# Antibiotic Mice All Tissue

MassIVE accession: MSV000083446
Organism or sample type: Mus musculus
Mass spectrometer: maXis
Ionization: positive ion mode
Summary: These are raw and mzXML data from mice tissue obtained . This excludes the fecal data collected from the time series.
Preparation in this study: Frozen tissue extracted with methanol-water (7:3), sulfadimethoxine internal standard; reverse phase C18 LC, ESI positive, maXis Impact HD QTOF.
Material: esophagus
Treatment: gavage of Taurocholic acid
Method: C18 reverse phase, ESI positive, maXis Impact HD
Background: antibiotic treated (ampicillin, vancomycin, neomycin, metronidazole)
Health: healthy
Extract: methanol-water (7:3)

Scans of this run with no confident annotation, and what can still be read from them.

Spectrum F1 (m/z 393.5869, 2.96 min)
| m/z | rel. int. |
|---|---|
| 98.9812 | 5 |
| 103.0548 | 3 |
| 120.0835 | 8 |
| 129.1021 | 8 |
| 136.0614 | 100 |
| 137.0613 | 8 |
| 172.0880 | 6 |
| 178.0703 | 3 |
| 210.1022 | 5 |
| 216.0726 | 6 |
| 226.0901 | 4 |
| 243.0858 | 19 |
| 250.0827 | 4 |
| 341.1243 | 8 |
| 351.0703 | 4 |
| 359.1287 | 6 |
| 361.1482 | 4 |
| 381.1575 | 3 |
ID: Small ions: 136.0614 C5H6N5+, 129.1021 C6H13N2O+. No formula scored well. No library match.

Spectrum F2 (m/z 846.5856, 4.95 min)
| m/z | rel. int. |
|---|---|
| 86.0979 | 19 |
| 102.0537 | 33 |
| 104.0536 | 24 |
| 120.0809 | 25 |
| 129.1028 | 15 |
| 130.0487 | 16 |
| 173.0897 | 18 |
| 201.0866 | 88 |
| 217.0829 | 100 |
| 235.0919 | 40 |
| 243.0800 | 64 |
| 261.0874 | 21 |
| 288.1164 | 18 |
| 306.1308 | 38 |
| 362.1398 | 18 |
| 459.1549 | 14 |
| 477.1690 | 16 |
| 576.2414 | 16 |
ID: Small ions: 120.0809 C8H10N+. No formula scored well. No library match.

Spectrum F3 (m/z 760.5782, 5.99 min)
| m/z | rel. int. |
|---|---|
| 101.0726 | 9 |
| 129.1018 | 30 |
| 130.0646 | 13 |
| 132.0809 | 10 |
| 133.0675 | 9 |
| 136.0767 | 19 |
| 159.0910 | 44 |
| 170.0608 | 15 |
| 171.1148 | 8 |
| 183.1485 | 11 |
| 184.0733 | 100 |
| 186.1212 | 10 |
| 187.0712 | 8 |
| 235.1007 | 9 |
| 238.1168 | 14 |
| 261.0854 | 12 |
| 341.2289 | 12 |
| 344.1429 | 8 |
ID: Small ions: 159.0910 C10H11N2+, 132.0809 C9H10N+, 130.0646 C9H8N+, 129.1018 C6H13N2O+. No formula scored well. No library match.

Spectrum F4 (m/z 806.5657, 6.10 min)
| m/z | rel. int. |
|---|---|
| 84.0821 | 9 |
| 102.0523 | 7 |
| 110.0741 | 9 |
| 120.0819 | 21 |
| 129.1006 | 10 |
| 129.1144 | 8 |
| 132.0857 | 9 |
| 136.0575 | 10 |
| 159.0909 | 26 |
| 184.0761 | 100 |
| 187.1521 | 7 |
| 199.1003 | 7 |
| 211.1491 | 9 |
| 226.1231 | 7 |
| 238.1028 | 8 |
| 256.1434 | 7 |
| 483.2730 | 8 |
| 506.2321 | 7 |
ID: Likely formula C46H80NO8P ([M+H]+, ion C46H81NO8P+). Class: Glycerophospholipids. A better scan would help confirm this.

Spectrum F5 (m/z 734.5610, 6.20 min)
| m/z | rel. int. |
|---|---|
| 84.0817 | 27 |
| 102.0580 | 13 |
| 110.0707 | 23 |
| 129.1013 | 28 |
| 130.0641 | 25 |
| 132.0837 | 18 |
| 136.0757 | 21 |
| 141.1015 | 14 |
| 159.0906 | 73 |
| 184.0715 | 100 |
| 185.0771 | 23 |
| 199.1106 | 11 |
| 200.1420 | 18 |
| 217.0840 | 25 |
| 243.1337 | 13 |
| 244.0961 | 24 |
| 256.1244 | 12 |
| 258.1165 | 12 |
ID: Small ions: 141.1015 C7H13N2O+, 136.0757 C8H10NO+, 110.0707 C5H8N3+. No formula scored well. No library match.

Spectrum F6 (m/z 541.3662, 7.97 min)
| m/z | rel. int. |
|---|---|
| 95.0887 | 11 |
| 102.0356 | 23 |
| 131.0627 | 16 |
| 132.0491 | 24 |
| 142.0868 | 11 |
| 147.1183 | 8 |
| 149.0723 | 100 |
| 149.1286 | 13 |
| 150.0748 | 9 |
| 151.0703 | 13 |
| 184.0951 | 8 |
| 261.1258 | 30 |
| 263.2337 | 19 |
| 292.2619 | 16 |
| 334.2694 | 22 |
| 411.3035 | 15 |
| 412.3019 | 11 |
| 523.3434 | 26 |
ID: Ion formula probably C29H53N2O5S+.

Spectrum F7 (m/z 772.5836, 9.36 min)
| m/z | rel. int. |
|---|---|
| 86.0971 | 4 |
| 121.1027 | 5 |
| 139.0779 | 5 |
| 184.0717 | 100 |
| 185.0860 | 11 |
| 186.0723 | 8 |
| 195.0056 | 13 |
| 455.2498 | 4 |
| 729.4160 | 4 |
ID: Ion formula probably C43H83NO8P+. Class: Glycerophospholipids.
Peak formulas, by exact mass: 195.0056 C5H8O6P+

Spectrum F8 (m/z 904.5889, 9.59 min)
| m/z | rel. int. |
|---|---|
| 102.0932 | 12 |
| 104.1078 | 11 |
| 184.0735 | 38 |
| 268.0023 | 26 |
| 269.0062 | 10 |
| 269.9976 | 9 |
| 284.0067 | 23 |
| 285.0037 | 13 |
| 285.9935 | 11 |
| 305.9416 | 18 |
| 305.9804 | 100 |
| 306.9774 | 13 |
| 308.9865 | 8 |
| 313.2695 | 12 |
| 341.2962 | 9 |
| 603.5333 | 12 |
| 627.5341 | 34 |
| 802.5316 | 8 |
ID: Ion formula probably C47H87NO13P+.

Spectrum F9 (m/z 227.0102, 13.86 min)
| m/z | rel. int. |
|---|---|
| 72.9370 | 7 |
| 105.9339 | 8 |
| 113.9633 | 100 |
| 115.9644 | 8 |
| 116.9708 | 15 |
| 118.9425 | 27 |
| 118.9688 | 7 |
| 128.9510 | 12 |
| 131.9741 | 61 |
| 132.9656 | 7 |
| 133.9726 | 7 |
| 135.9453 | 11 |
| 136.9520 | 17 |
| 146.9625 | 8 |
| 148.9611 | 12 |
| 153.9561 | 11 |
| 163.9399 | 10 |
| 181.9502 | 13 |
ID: Reads as inorganic or metal-containing ion.
